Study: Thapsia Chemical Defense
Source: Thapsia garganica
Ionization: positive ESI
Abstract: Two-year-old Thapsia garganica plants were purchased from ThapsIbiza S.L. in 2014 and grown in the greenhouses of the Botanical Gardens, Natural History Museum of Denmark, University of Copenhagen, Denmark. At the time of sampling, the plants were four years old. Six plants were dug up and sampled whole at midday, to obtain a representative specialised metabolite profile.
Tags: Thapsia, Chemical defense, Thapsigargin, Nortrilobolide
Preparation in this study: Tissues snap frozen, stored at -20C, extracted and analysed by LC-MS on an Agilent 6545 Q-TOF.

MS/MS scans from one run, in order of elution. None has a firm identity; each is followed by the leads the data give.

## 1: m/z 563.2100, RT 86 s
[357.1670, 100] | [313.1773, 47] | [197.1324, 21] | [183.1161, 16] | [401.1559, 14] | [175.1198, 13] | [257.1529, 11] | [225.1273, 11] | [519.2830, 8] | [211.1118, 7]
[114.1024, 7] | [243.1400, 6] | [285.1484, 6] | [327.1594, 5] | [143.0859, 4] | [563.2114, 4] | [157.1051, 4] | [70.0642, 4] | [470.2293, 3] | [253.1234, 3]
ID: Best ion formula, uncertain: C26H36NaO12+. A better scan would help confirm this. Estimated probability 0.78.
Assigned peaks: 183.1161 C14H15+; 197.1324 C15H17+; 211.1118 C15H15O+; 225.1273 C16H17O+; 257.1529 C17H21O2+; 285.1484 C18H21O3+; 327.1594 C20H23O4+; 401.1559 C20H26NaO7+; 563.2114 C26H36NaO12+ precursor

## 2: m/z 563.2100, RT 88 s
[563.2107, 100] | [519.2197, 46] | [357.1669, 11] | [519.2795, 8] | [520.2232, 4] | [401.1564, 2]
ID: Best ion formula, uncertain: C26H36NaO12+. A better scan would help confirm this. Estimated probability 0.78.
Assigned peaks: 401.1564 C20H26NaO7+; 519.2197 C25H36NaO10+; 563.2107 C26H36NaO12+ precursor

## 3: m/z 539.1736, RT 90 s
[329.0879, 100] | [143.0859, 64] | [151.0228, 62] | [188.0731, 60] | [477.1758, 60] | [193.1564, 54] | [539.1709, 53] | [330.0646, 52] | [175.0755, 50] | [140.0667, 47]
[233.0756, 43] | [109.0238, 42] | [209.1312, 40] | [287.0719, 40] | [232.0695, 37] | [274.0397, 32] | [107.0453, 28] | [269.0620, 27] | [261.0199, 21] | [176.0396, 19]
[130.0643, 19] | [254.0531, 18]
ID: Best ion formula, uncertain: C23H32NaO13+. A better scan would help confirm this. Estimated probability 0.75.
Assigned peaks: 107.0453 C5H8NaO+; 143.0859 C11H11+; 151.0228 C4H7O6+; 175.0755 C11H11O2+; 193.1564 C11H22NaO+; 209.1312 C16H17+; 232.0695 C11H13NaO4+•; 254.0531 C13H11NaO4+•; 261.0199 C7H10NaO9+; 269.0620 C10H14NaO7+; 287.0719 C10H16NaO8+; 329.0879 C14H17O9+; 539.1709 C23H32NaO13+ precursor

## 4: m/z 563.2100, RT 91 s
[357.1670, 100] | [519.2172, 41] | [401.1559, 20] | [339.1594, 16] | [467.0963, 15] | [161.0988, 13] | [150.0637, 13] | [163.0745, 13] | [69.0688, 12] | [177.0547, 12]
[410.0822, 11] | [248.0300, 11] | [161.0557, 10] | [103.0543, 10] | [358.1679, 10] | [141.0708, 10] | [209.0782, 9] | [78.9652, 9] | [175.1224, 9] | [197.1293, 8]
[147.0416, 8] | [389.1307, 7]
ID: Best ion formula, uncertain: C26H36NaO12+. Estimated probability 0.60.
Assigned peaks: 69.0688 C5H9+; 103.0543 C8H7+; 147.0416 C7H8NaO2+; 161.0557 C8H10NaO2+; 163.0745 C10H11O2+; 177.0547 C10H9O3+; 209.0782 C9H14NaO4+; 339.1594 C21H23O4+; 401.1559 C20H26NaO7+; 519.2172 C25H36NaO10+

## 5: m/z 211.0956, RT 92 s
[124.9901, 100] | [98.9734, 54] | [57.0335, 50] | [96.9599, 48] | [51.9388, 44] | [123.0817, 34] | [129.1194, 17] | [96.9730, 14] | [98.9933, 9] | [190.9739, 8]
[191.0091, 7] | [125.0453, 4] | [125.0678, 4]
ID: Best ion formula, uncertain: C11H15O4+. A better scan would help confirm this. Some main peaks are unassigned, so the spectrum may be mixed.

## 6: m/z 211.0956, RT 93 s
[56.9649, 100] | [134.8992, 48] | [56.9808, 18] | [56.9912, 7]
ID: Best ion formula, uncertain: C11H15O4+. A better scan would help confirm this. Some main peaks are unassigned, so the spectrum may be mixed.

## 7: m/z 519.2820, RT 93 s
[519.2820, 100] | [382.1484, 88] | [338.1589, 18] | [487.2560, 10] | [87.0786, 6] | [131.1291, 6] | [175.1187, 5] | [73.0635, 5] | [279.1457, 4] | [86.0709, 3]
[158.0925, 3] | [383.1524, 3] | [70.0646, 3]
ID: Mass differences fit CH4O to 487.2560. Fragments with one fitting formula: 131.1291 C5H15N4+. Tentative formulas, best first: C26H39N4O7+, score 0.25. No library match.

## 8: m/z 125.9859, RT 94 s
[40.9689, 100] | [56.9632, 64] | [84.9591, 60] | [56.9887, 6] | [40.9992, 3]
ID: Reads as inorganic or metal-containing ion. Estimated probability 0.80.

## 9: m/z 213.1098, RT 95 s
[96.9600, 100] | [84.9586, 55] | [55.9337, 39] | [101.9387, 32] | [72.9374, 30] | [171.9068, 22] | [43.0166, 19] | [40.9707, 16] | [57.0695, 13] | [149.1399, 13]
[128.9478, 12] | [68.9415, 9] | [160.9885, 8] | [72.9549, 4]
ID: Fragments with one fitting formula: 149.1399 C5H17N4O+, 57.0695 C4H9+, 43.0166 C2H3O+. No confident formula. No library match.

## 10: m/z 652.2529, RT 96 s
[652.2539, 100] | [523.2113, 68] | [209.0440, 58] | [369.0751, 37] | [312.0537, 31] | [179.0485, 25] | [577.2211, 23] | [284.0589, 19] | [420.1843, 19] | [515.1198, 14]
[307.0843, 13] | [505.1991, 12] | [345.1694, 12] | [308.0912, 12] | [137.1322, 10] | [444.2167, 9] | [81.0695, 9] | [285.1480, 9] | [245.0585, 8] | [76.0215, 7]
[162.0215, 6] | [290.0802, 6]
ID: Best ion formula, uncertain: C30H42N3O11S+. A better scan would help confirm this. Estimated probability 0.79.
Assigned peaks: 76.0215 C2H6NS+; 81.0695 C6H9+; 137.1322 C10H17+; 162.0215 C5H8NO3S+; 209.0440 C10H9O5+; 505.1991 C25H33N2O7S+; 515.1198 C20H25N3O11S+•; 523.2113 C25H35N2O8S+; 577.2211 C28H37N2O9S+; 652.2539 C30H42N3O11S+ precursor

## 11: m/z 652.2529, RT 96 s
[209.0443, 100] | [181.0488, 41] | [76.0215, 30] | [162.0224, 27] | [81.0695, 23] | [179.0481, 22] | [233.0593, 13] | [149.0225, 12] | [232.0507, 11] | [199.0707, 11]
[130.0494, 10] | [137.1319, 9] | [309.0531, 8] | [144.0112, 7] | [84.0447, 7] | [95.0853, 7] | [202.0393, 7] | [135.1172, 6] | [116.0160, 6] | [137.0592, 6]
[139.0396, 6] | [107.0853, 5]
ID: Best ion formula, uncertain: C30H42N3O11S+. Estimated probability 0.81.
Assigned peaks: 76.0215 C2H6NS+; 81.0695 C6H9+; 84.0447 C4H6NO+; 95.0853 C7H11+; 107.0853 C8H11+; 116.0160 C4H6NOS+; 130.0494 C5H8NO3+; 135.1172 C10H15+; 137.0592 C8H9O2+; 137.1319 C10H17+; 139.0396 C7H7O3+; 144.0112 C5H6NO2S+; 149.0225 C8H5O3+; 162.0224 C5H8NO3S+; 181.0488 C9H9O4+; 199.0707 C8H11N2O4+; 209.0443 C10H9O5+

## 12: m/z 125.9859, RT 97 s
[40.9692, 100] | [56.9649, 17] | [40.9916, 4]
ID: Reads as inorganic or metal-containing ion. A better scan would help confirm this. Estimated probability 0.53.

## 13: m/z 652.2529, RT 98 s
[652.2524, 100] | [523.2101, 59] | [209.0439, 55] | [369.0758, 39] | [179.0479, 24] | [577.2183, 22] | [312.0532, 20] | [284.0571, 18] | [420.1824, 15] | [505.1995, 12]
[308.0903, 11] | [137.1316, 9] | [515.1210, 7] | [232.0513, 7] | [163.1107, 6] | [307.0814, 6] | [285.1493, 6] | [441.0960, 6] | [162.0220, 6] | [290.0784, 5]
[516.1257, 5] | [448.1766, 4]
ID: Best ion formula, uncertain: C30H42N3O11S+. A better scan would help confirm this. Estimated probability 0.79.
Assigned peaks: 137.1316 C10H17+; 162.0220 C5H8NO3S+; 163.1107 C11H15O+; 209.0439 C10H9O5+; 284.0571 C12H14NO5S+; 441.0960 C18H21N2O9S+; 505.1995 C25H33N2O7S+; 515.1210 C20H25N3O11S+•; 516.1257 C20H26N3O11S+; 523.2101 C25H35N2O8S+; 577.2183 C28H37N2O9S+; 652.2524 C30H42N3O11S+ precursor

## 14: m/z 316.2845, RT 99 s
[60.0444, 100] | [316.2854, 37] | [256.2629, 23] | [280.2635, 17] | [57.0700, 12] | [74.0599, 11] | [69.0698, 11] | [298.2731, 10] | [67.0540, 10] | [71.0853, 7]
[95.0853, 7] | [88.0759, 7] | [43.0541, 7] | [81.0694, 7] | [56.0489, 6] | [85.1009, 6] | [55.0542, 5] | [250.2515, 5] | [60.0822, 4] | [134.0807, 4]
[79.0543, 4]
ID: C18H38NO3+; most likely C18H37NO3 as [M+H]+. No structure assigned. Estimated probability 0.80.
Assigned peaks: 43.0541 C3H7+; 55.0542 C4H7+; 56.0489 C3H6N+; 57.0700 C4H9+; 60.0444 C2H6NO+; 67.0540 C5H7+; 69.0698 C5H9+; 71.0853 C5H11+; 74.0599 C3H8NO+; 81.0694 C6H9+; 85.1009 C6H13+; 88.0759 C4H10NO+; 95.0853 C7H11+; 134.0807 C5H12NO3+; 250.2515 C17H32N+; 256.2629 C16H34NO+; 280.2635 C18H34NO+; 298.2731 C18H36NO2+; 316.2854 C18H38NO3+ precursor

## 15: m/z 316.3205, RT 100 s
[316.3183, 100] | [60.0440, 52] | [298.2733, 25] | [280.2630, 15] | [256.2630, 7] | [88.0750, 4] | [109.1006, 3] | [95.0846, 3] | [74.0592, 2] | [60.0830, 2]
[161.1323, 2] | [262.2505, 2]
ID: C19H42NO2+; most likely C19H41NO2 as [M+H]+. No structure assigned. Estimated probability 0.74.
Assigned peaks: 60.0440 C2H6NO+; 74.0592 C3H8NO+; 88.0750 C4H10NO+; 95.0846 C7H11+; 109.1006 C8H13+; 256.2630 C16H34NO+; 316.3183 C19H42NO2+ precursor

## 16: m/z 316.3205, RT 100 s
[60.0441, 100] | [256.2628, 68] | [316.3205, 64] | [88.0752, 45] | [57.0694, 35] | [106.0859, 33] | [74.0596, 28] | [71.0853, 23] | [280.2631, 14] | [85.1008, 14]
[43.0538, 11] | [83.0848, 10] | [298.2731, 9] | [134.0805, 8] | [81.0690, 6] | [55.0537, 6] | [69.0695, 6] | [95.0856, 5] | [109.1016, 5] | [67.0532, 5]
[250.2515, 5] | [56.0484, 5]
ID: C19H42NO2+; most likely C19H41NO2 as [M+H]+. No structure assigned. Estimated probability 0.83.
Assigned peaks: 43.0538 C3H7+; 55.0537 C4H7+; 56.0484 C3H6N+; 57.0694 C4H9+; 60.0441 C2H6NO+; 67.0532 C5H7+; 69.0695 C5H9+; 71.0853 C5H11+; 74.0596 C3H8NO+; 81.0690 C6H9+; 83.0848 C6H11+; 85.1008 C6H13+; 88.0752 C4H10NO+; 95.0856 C7H11+; 106.0859 C4H12NO2+; 109.1016 C8H13+; 250.2515 C17H32N+; 256.2628 C16H34NO+; 316.3205 C19H42NO2+ precursor
Candidates for C19H41NO2 [M+H]+, with the chance of each: 2-[2-hydroxyethyl(pentadecyl)amino]ethanol, CCCCCCCCCCCCCCCN(CCO)CCO 0.30; not listed 0.70

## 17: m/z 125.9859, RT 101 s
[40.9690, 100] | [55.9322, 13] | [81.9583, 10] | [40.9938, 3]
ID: Reads as inorganic or metal-containing ion. A better scan would help confirm this. Estimated probability 0.73.

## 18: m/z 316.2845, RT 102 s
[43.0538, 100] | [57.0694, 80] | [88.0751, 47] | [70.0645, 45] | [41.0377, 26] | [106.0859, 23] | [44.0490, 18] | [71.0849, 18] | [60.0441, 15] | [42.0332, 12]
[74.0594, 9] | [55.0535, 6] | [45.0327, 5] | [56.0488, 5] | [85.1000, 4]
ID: C18H38NO3+; most likely C18H37NO3 as [M+H]+. No structure assigned. Estimated probability 0.77.
Assigned peaks: 41.0377 C3H5+; 42.0332 C2H4N+; 43.0538 C3H7+; 44.0490 C2H6N+; 45.0327 C2H5O+; 55.0535 C4H7+; 56.0488 C3H6N+; 57.0694 C4H9+; 60.0441 C2H6NO+; 70.0645 C4H8N+; 71.0849 C5H11+; 74.0594 C3H8NO+; 85.1000 C6H13+; 88.0751 C4H10NO+; 106.0859 C4H12NO2+

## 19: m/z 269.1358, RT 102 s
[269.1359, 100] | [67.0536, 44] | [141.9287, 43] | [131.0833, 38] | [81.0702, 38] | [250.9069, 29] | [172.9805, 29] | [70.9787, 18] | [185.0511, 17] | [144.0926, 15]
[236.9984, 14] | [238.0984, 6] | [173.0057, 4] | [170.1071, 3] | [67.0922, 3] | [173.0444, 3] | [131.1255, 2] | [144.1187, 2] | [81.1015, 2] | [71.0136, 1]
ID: Fragments with one fitting formula: 81.0702 C6H9+, 67.0536 C5H7+. No confident formula. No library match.

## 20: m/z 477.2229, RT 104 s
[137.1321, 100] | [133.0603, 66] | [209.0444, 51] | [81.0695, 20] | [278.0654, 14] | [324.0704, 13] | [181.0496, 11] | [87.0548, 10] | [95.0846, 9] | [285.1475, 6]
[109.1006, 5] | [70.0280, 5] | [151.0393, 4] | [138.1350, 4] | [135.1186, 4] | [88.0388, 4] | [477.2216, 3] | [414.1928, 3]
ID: C24H33N2O8+; most likely C24H32N2O8 as [M+H]+. No structure assigned. A better scan would help confirm this. Estimated probability 0.72.
Assigned peaks: 70.0280 C3H4NO+; 81.0695 C6H9+; 87.0548 C3H7N2O+; 88.0388 C3H6NO2+; 95.0846 C7H11+; 109.1006 C8H13+; 133.0603 C4H9N2O3+; 137.1321 C10H17+; 151.0393 C8H7O3+; 181.0496 C9H9O4+; 209.0444 C10H9O5+; 278.0654 C13H12NO6+; 285.1475 C18H21O3+; 324.0704 C14H14NO8+; 477.2216 C24H33N2O8+ precursor

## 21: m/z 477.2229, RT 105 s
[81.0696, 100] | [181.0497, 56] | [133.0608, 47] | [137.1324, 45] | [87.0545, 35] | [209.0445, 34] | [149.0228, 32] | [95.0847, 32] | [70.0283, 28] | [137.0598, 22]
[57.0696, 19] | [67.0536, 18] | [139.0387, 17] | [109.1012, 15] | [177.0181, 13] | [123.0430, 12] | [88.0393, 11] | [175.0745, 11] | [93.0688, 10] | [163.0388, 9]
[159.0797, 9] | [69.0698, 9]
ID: C24H33N2O8+; most likely C24H32N2O8 as [M+H]+. No structure assigned. Likely class: Carboxylic acids and derivatives. Estimated probability 0.85.
Assigned peaks: 57.0696 C4H9+; 67.0536 C5H7+; 69.0698 C5H9+; 70.0283 C3H4NO+; 81.0696 C6H9+; 87.0545 C3H7N2O+; 88.0393 C3H6NO2+; 93.0688 C7H9+; 95.0847 C7H11+; 109.1012 C8H13+; 123.0430 C7H7O2+; 133.0608 C4H9N2O3+; 137.0598 C8H9O2+; 137.1324 C10H17+; 139.0387 C7H7O3+; 149.0228 C8H5O3+; 159.0797 C11H11O+; 163.0388 C9H7O3+; 175.0745 C11H11O2+; 177.0181 C9H5O4+; 181.0497 C9H9O4+; 209.0445 C10H9O5+

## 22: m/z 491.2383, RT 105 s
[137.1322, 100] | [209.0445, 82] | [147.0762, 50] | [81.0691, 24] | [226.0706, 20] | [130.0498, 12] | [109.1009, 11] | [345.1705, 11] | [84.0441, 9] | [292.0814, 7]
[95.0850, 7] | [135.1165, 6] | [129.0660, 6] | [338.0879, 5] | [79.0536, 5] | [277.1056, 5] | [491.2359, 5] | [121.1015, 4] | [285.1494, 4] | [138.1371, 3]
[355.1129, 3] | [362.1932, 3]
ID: Best ion formula, uncertain: C25H35N2O8+. A better scan would help confirm this. Estimated probability 0.87.
Assigned peaks: 79.0536 C6H7+; 81.0691 C6H9+; 84.0441 C4H6NO+; 95.0850 C7H11+; 109.1009 C8H13+; 121.1015 C9H13+; 129.0660 C5H9N2O2+; 130.0498 C5H8NO3+; 135.1165 C10H15+; 137.1322 C10H17+; 147.0762 C5H11N2O3+; 209.0445 C10H9O5+; 226.0706 C10H12NO5+; 277.1056 C15H17O5+; 285.1494 C18H21O3+; 292.0814 C14H14NO6+; 338.0879 C15H16NO8+; 345.1705 C20H25O5+; 491.2359 C25H35N2O8+ precursor
